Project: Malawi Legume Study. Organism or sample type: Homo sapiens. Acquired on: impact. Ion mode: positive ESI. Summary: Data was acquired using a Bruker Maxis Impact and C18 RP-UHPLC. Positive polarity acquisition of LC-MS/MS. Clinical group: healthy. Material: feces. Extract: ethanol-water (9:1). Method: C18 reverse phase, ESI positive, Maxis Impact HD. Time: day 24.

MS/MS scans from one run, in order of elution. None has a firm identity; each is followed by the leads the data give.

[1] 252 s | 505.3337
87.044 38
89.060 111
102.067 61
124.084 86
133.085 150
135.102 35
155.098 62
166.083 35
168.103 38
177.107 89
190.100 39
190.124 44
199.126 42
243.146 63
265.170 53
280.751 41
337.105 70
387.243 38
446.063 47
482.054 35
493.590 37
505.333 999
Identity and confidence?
Small ions: 168.103 C9H14NO2+, 135.102 C6H15O3+, 89.060 C4H9O2+, 87.044 C4H7O2+.

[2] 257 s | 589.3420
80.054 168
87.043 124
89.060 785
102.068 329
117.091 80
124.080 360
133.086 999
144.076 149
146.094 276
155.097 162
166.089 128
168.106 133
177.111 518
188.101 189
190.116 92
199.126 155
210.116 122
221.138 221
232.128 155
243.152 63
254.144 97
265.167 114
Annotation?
Small ions: 144.076 C5H10N3O2+, 89.060 C4H9O2+, 87.043 C4H7O2+.

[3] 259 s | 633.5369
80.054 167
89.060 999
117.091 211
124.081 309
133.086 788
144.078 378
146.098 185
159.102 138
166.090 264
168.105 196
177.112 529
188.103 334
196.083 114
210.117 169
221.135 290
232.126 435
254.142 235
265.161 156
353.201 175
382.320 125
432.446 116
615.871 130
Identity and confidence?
Small ions: 146.098 C10H12N+, 89.060 C4H9O2+.

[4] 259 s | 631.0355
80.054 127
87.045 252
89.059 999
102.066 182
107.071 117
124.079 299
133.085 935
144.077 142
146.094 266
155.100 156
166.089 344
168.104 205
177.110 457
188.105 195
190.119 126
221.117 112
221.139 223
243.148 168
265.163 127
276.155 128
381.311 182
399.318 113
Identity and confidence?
Small ions: 89.059 C4H9O2+, 87.045 C4H7O2+.

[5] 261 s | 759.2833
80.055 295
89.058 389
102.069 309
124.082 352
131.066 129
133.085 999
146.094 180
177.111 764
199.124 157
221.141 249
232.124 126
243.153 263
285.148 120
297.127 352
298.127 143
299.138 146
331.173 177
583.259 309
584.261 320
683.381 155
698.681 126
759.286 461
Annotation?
Tentative composition C36H48NaO16+.

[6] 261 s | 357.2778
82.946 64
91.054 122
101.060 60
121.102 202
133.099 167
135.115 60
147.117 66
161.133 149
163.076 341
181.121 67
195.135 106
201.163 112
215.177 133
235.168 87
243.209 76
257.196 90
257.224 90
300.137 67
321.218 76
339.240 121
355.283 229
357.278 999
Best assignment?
Tentative composition C24H37O2+. A better scan would help confirm this.

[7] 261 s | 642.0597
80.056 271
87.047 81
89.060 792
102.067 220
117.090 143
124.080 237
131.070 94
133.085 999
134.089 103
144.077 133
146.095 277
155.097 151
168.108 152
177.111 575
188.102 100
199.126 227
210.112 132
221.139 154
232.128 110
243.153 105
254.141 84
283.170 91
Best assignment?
Small ions: 89.060 C4H9O2+.

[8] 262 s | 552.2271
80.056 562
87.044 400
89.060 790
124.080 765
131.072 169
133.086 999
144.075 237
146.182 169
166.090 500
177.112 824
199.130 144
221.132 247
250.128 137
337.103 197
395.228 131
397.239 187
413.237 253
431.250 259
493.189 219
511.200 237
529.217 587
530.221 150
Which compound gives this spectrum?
Small ions: 89.060 C4H9O2+, 87.044 C4H7O2+.
